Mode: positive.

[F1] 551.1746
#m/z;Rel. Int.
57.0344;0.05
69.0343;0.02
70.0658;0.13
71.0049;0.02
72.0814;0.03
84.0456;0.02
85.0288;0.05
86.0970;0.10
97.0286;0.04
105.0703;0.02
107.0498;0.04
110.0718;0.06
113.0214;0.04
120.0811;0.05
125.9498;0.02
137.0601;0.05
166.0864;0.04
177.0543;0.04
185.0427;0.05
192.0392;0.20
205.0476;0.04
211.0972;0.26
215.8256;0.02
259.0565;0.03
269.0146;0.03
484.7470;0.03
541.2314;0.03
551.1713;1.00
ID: Low-mass fragments fit 120.0811 C8H10N+, 110.0718 C5H8N3+, 107.0498 C7H7O+, 105.0703 C8H9+, 97.0286 C5H5O2+, 86.0970 C5H12N+, 85.0288 C4H5O2+, 72.0814 C4H10N+, 70.0658 C4H8N+, 69.0343 C4H5O+. Commonly read as 120.0811 (phenylalanine immonium), 110.0718 (histidine immonium), 86.0970 (leucine or isoleucine immonium), though other structures fit. tR 7.8 min.

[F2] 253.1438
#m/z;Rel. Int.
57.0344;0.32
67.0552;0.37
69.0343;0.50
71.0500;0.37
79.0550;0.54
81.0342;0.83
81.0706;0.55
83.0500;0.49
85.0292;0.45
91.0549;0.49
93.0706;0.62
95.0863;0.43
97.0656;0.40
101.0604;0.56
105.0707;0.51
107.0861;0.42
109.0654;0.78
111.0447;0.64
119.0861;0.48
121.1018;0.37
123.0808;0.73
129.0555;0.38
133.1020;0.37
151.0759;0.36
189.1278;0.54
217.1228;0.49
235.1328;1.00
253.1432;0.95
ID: Precursor loses 2 H2O to 217.1228, CH2O2 + H2O to 189.1278, C5H8O4 to 121.1018, C6H10O4 to 107.0861. Low-mass fragments fit 133.1020 C10H13+, 129.0555 C6H9O3+, 123.0808 C8H11O+, 121.1018 C9H13+, 119.0861 C9H11+, 111.0447 C6H7O2+, 109.0654 C7H9O+, 107.0861 C8H11+, 105.0707 C8H9+, 101.0604 C5H9O2+, 97.0656 C6H9O+, 95.0863 C7H11+, 93.0706 C7H9+, 91.0549 C7H7+, 85.0292 C4H5O2+, 83.0500 C5H7O+, 81.0706 C6H9+, 81.0342 C5H5O+, 79.0550 C6H7+, 71.0500 C4H7O+, 69.0343 C4H5O+. Commonly read as 91.0549 (benzyl or tropylium), though other structures fit. tR 7.8 min.

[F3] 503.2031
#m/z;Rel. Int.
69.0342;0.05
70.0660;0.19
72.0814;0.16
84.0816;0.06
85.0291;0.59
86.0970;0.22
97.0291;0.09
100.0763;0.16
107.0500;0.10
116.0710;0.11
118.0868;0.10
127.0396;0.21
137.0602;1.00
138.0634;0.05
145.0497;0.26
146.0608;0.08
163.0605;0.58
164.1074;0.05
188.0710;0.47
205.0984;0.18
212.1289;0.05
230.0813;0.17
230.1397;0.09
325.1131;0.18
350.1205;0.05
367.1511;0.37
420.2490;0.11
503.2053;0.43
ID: Low-mass fragments fit 127.0396 C6H7O3+, 118.0868 C5H12NO2+, 116.0710 C5H10NO2+, 107.0500 C7H7O+, 100.0763 C5H10NO+, 97.0291 C5H5O2+, 86.0970 C5H12N+, 85.0291 C4H5O2+, 84.0816 C5H10N+, 72.0814 C4H10N+, 69.0342 C4H5O+. Commonly read as 86.0970 (leucine or isoleucine immonium), though other structures fit. tR 7.5 min.

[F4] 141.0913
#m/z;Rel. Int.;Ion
55.0552;0.10;C4H7+ loss of C4H6O2
67.0551;0.23;C5H7+ loss of C3H6O2
68.0502;0.13;
69.0342;0.10;C4H5O+ loss of C4H8O
79.0550;0.31;C6H7+ loss of C2H6O2
81.0343;0.16;C5H5O+ loss of C3H8O
81.0706;0.73;C6H9+ loss of C2H4O2
82.0660;0.10;
82.0739;0.09;
83.0498;0.09;C5H7O+ loss of C3H6O
95.0498;0.32;C6H7O+ loss of C2H6O
95.0862;1.00;C7H11+ loss of CH2O2
96.0450;0.45;
96.0815;0.28;
96.0893;0.15;
97.0292;0.10;C5H5O2+ loss of C3H8
97.0654;0.14;C6H9O+ loss of C2H4O
100.0764;0.22;
105.0705;0.11;C8H9+ loss of 2 H2O
109.0289;0.23;
114.0556;0.19;
114.0920;0.12;
123.0557;0.17;
123.0810;0.43;C8H11O+ loss of H2O
123.0918;0.09;
124.0398;0.63;
124.0762;0.22;
141.0914;0.14;C8H13O2+ (precursor)
ID: Ion C8H13O2+, likely [M+H]+ of C8H12O2; structure open. Estimated probability 0.82. tR 7.9 min.

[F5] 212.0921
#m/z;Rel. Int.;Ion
70.0660;0.31;C4H8N+
71.0500;0.09;C4H7O+
79.0550;0.09;C6H7+
81.0344;0.11;C5H5O+
88.0765;0.21;C4H10NO+
91.0549;0.20;C7H7+
93.0707;0.11;C7H9+
95.0499;0.20;C6H7O+
98.0608;0.33;C5H8NO+
99.0449;0.22;C5H7O2+
105.0706;0.41;C8H9+
107.0863;0.10;C8H11+
111.0444;0.11;C6H7O2+
126.0556;0.12;C6H8NO2+ loss of C4H6O2
135.0810;0.19;C9H11O+ loss of CH3NO3
136.0760;0.11;C8H10NO+ loss of C2H4O3
138.0918;0.18;C8H12NO+ loss of C2H2O3
166.0871;0.14;C9H12NO2+ loss of CH2O2
167.0715;0.09;C9H11O3+ loss of CH3NO
170.1181;0.11;
177.0551;0.13;C10H9O3+ loss of H2O + NH3
177.0899;0.14;
177.1044;0.10;
185.0716;1.00;
194.0820;0.28;C10H12NO3+ loss of H2O
194.1169;0.14;
195.1162;0.10;
212.0953;0.37;C10H14NO4+ (precursor)
ID: Ion formula C10H14NO4+; adduct and structure open. Estimated probability 0.99. tR 7.3 min.

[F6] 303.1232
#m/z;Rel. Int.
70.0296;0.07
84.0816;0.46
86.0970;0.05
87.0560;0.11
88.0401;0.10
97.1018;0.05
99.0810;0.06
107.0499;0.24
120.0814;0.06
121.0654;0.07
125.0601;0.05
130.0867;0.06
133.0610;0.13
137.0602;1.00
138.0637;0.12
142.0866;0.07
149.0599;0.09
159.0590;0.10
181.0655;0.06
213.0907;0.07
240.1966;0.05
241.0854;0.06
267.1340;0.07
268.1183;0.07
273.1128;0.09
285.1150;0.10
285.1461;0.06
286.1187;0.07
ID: Formula candidates: C11H20N4O4P+, score 0.25. Low-mass fragments fit 142.0866 C7H12NO2+, 130.0867 C6H12NO2+, 121.0654 C8H9O+, 120.0814 C8H10N+, 107.0499 C7H7O+, 99.0810 C6H11O+, 97.1018 C7H13+, 88.0401 C3H6NO2+, 87.0560 C3H7N2O+, 86.0970 C5H12N+, 84.0816 C5H10N+. Commonly read as 84.0816 (lysine or pipecolate immonium), though other structures fit. tR 7.5 min.

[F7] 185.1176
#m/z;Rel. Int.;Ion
69.0344;0.10;C4H5O+
75.0447;0.09;C3H7O2+
79.0549;0.11;C6H7+
81.0707;0.11;C6H9+
84.0452;0.13;
85.0291;0.18;C4H5O2+
91.0551;0.14;C7H7+ loss of C3H10O3
93.0706;0.86;C7H9+ loss of C3H8O3
94.0741;0.10;
98.0605;0.09;
107.0610;0.18;
109.0655;0.63;C7H9O+ loss of C3H8O2
111.0812;0.32;C7H11O+ loss of C3H6O2
121.0767;0.31;
121.1017;0.52;C9H13+ loss of CH2O2 + H2O
122.0608;0.12;
126.0555;0.41;
131.0860;0.40;C10H11+ loss of 3 H2O
137.0712;0.14;
138.0553;0.09;
144.0659;0.25;
149.0715;0.47;
149.0966;0.85;C10H13O+ loss of 2 H2O
150.1003;0.11;
167.0828;0.29;
167.1070;1.00;C10H15O2+ loss of H2O
168.0661;0.10;
168.1117;0.16;
ID: Ion C10H17O3+, likely [M+H]+ of C10H16O3; structure open. Estimated probability 0.88. tR 7.4 min.

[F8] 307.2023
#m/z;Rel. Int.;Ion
67.0549;0.07;C5H7+
69.0343;0.21;C4H5O+
70.0660;0.17;C4H8N+
71.0864;0.12;C5H11+
83.0498;0.09;C5H7O+
84.0815;0.22;C5H10N+
85.0291;0.10;C4H5O2+
86.0970;0.10;C5H12N+
87.0447;0.08;C4H7O2+
91.0549;0.22;C7H7+
96.0812;0.08;C6H10N+
105.0707;0.23;C8H9+
107.0496;0.10;C7H7O+
109.1015;0.10;C8H13+
111.0445;0.07;C6H7O2+
114.0920;1.00;C6H12NO+
115.0953;0.09;
127.0394;0.07;C6H7O3+
129.0553;0.16;C6H9O3+
130.0866;0.10;C6H12NO2+
137.0600;0.06;C8H9O2+
149.0237;0.14;C8H5O3+
175.1443;0.07;C8H19N2O2+
220.1780;0.08;
248.0920;0.07;
290.1037;0.37;
291.0441;0.06;
307.2020;0.39;C17H27N2O3+ (precursor)
ID: Best ion formula, uncertain: C17H27N2O3+. This spectrum alone may not be enough to confirm it. Estimated probability 0.72. tR 7.6 min.

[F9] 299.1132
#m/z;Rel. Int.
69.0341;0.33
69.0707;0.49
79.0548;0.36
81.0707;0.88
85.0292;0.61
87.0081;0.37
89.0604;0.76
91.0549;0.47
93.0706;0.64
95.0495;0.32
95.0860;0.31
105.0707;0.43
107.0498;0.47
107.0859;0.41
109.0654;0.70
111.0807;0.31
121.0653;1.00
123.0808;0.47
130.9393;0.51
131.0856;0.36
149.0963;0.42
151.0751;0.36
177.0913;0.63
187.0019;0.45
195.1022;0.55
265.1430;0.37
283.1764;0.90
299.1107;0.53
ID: Precursor loses C6H8O6 to 123.0808. Low-mass fragments fit 123.0808 C8H11O+, 121.0653 C8H9O+, 111.0807 C7H11O+, 109.0654 C7H9O+, 107.0859 C8H11+, 107.0498 C7H7O+, 105.0707 C8H9+, 95.0860 C7H11+, 95.0495 C6H7O+, 93.0706 C7H9+, 91.0549 C7H7+, 89.0604 C4H9O2+, 87.0081 C3H3O3+, 85.0292 C4H5O2+, 81.0707 C6H9+, 79.0548 C6H7+, 69.0707 C5H9+, 69.0341 C4H5O+. Commonly read as 91.0549 (benzyl or tropylium), 89.0604 (polyethylene glycol unit), though other structures fit. tR 7.5 min.

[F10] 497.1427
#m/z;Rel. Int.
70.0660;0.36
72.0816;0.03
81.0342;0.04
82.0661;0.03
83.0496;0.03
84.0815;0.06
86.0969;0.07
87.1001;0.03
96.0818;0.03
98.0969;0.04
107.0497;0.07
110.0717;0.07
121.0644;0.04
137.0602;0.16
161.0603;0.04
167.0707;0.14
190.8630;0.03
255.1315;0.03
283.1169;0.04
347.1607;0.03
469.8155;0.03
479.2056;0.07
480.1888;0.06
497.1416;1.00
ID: Formula candidates: C22H21N6O8+, score 0.09. Low-mass fragments fit 110.0717 C5H8N3+, 107.0497 C7H7O+, 98.0969 C6H12N+, 86.0969 C5H12N+, 84.0815 C5H10N+, 83.0496 C5H7O+, 82.0661 C5H8N+, 81.0342 C5H5O+, 72.0816 C4H10N+, 70.0660 C4H8N+. Commonly read as 110.0717 (histidine immonium), 86.0969 (leucine or isoleucine immonium), 84.0815 (lysine or pipecolate immonium), though other structures fit. tR 7.7 min.

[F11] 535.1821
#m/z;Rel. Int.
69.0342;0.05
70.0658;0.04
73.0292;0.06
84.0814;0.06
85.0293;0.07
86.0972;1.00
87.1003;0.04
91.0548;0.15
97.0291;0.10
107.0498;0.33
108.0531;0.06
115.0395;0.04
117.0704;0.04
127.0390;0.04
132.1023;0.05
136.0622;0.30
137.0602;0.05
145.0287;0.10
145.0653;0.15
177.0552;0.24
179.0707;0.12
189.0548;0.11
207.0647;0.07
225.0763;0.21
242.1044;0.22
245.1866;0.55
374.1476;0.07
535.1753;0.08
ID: Formula candidates: C20H24FN10O7+, score 0.88. Under C20H24FN10O7+: peaks explained: 374.1476 C17H20N5O5+, 177.0552 C10H9O3+, 145.0653 C10H9O+, 145.0287 C9H5O2+, 137.0602 C8H9O2+, 136.0622 C5H6N5+, 132.1023 C6H14NO2+, 117.0704 C9H9+, 107.0498 C7H7O+, 91.0548 C7H7+, 86.0972 C5H12N+, 85.0293 C4H5O2+, 84.0814 C5H10N+, 73.0292 C3H5O2+, 70.0658 C4H8N+, 69.0342 C4H5O+. tR 7.5 min.

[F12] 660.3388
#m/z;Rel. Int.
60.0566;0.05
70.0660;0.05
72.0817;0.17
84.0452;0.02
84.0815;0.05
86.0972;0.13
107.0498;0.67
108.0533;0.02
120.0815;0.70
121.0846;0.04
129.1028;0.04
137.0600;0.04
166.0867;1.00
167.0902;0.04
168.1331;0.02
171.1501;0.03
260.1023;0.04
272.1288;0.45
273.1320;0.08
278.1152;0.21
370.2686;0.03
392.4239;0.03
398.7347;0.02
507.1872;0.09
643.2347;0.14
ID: Low-mass fragments fit 120.0815 C8H10N+, 107.0498 C7H7O+, 86.0972 C5H12N+, 84.0815 C5H10N+, 70.0660 C4H8N+. Commonly read as 120.0815 (phenylalanine immonium), though other structures fit. tR 7.3 min.

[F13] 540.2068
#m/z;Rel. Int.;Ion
58.0659;0.03;C3H8N+
70.0663;0.02;C4H8N+
81.0708;0.01;C6H9+
84.0813;0.01;C5H10N+
85.0289;0.01;C4H5O2+
86.0973;0.01;C5H12N+
99.0450;0.01;C5H7O2+
107.0498;0.01;C7H7O+
123.1175;0.03;C9H15+
127.0398;0.01;C6H7O3+
137.0606;0.01;C8H9O2+
140.1437;0.02;C9H18N+
145.0499;0.04;C6H9O4+
154.0859;0.01;
181.0867;0.03;C10H13O3+
202.1081;0.11;C9H16NO4+
219.1025;0.01;C13H15O3+
242.1001;0.04;
243.1044;0.01;
284.1115;0.01;C11H19NNaO6+
386.1439;0.09;C15H25NNaO9+
387.1440;0.01;C19H24NaO7+
393.1183;0.02;C17H22NaO9+
410.1428;0.04;
415.2810;0.01;
478.0171;0.01;
522.1912;0.01;
540.2063;1.00;C23H35NNaO12+ (precursor)
ID: Ion C23H35NNaO12+, likely [M+Na]+ of C23H35NO12; structure open. This ion alone may not settle the call. Estimated probability 0.89. tR 7.4 min.

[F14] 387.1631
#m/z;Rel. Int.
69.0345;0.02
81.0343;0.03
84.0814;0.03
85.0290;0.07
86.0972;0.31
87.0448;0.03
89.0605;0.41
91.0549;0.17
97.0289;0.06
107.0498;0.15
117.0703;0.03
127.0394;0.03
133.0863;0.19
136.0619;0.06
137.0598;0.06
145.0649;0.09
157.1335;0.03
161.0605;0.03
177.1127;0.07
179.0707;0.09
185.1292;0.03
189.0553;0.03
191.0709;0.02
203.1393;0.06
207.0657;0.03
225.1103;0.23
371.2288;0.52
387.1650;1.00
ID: Precursor loses C6H10O5 to 225.1103. Low-mass fragments fit 133.0863 C6H13O3+, 127.0394 C6H7O3+, 117.0703 C9H9+, 107.0498 C7H7O+, 97.0289 C5H5O2+, 91.0549 C7H7+, 89.0605 C4H9O2+, 87.0448 C4H7O2+, 86.0972 C5H12N+, 85.0290 C4H5O2+, 84.0814 C5H10N+, 81.0343 C5H5O+. Commonly read as 133.0863 (polyethylene glycol unit), 91.0549 (benzyl or tropylium), 89.0605 (polyethylene glycol unit), though other structures fit. tR 7.6 min.

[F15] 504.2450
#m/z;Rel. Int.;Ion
69.0342;0.11;C4H5O+
70.0658;0.26;
72.0816;0.20;
81.0342;0.09;C5H5O+
84.0814;0.21;
85.0293;0.75;C4H5O2+
86.0973;0.42;
89.0604;0.10;C4H9O2+
97.0289;0.10;C5H5O2+
100.0763;0.08;
107.0500;0.39;C7H7O+
107.0708;0.08;C4H11O3+
109.0293;0.08;C6H5O2+
127.0396;0.34;C6H7O3+
130.0860;0.08;
137.0603;1.00;C8H9O2+
138.0641;0.08;
145.0499;0.21;C6H9O4+
147.0771;0.08;
158.0606;0.53;C10H8NO+
163.0606;0.47;C6H11O5+
163.1330;0.54;C8H19O3+
205.0482;0.07;
230.1392;0.09;C11H20NO4+
244.1305;0.08;
325.1133;0.09;
469.1621;0.30;
487.1714;0.32;
ID: Best ion formula, uncertain: C23H38NO11+. Estimated probability 0.77. tR 7.7 min.

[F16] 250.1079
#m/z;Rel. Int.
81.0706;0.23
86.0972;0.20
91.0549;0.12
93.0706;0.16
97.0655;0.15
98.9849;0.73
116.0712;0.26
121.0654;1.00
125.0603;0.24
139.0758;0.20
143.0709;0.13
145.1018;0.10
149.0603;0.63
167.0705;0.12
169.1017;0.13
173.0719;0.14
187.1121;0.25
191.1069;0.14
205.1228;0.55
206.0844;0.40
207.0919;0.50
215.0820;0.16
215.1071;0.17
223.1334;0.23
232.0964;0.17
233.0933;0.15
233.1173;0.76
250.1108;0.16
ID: Ion formula C13H16NO4+; adduct and structure open. This ion alone may not settle the call. tR 7.7 min.

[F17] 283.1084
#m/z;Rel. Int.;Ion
70.0661;0.03;
84.0452;0.06;C4H6NO+
86.0972;0.09;
89.0605;0.10;
96.0452;0.13;C5H6NO+
112.0765;0.02;
114.9619;0.09;
118.0657;0.18;C8H8N+
121.0291;0.03;
123.0449;0.02;
132.1025;0.05;
133.0864;0.05;
140.0710;0.02;
142.0658;0.02;
143.0736;0.02;
144.0812;0.16;C10H10N+
145.0846;0.03;
146.0605;0.75;C9H8NO+
147.0639;0.09;
160.0761;0.02;
170.0603;0.06;C11H8NO+
171.0245;0.02;
188.0712;1.00;C11H10NO2+ loss of C5H5NO
189.0747;0.14;
197.1290;0.04;
211.0877;0.02;
243.1346;0.07;
283.1092;0.14;C16H15N2O3+ (precursor)
ID: Ion formula C16H15N2O3+; adduct and structure open. A better scan would help confirm this. Estimated probability 0.92. tR 7.3 min.
Chance of each structure for C16H15N2O3 [M]+: O=C(O)C(Cc1c[nH]c2ccccc12)[n+]1cccc(O)c1 (in silico) 0.18; other 0.82

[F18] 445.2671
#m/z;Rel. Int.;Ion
70.0659;0.88;C4H8N+
72.0816;0.12;C4H10N+
81.0343;0.10;C5H5O+
84.0816;0.39;C5H10N+
85.0290;0.11;C4H5O2+
86.0972;1.00;C5H12N+
87.0445;0.12;C4H7O2+
88.0407;0.13;C3H6NO2+
89.0602;0.14;C4H9O2+
107.0496;0.61;C7H7O+
120.0665;0.11;C4H10NO3+
120.0815;0.40;C8H10N+
127.0387;0.10;
137.0596;0.17;C8H9O2+
173.0940;0.10;
223.2064;0.11;C15H27O+
226.0278;0.09;
247.1117;0.21;
283.1141;0.10;
445.2650;0.21;C20H37N4O7+ (precursor)
ID: Ion C20H37N4O7+, likely [M+H]+ of C20H36N4O7; structure open. A better scan would help confirm this. Estimated probability 0.91. tR 7.4 min.

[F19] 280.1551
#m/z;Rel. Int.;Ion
57.0708;0.13;C4H9+
70.0660;0.03;
74.0066;0.05;
85.0292;0.05;C4H5O2+
87.0447;0.03;
91.0549;0.06;C7H7+
93.0706;0.03;
95.0862;0.08;C7H11+
97.0290;0.06;C5H5O2+
107.0497;0.05;C7H7O+
111.0447;0.05;C6H7O2+
119.1073;0.19;C6H15O2+
120.0120;0.24;
121.0292;0.06;C7H5O2+
121.0651;0.06;C8H9O+
136.0759;0.03;
145.0289;0.11;C9H5O2+
149.0240;0.15;C8H5O3+
150.0272;0.13;
164.0712;0.06;C9H10NO2+
166.0866;0.02;
177.0553;0.17;C10H9O3+
207.0657;0.06;C11H11O4+ loss of C4H11N
221.0814;1.00;C12H13O4+ loss of C3H9N
222.0850;0.16;
262.1093;0.06;
263.0911;0.09;
280.1556;0.21;C15H22NO4+ (precursor)
ID: Ion C15H22NO4+, likely [M]+ of C15H22NO4; structure open. Estimated probability 0.88. tR 7.4 min.
Chance of each structure for C15H22NO4 [M]+: Feruloylcholine, COc1cc(C=CC(=O)OCC[N+](C)(C)C)ccc1O 0.24; other 0.76

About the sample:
Source: Cyrtopodium glutiniferum
Acquired on: Q Exactive Plus
Preparation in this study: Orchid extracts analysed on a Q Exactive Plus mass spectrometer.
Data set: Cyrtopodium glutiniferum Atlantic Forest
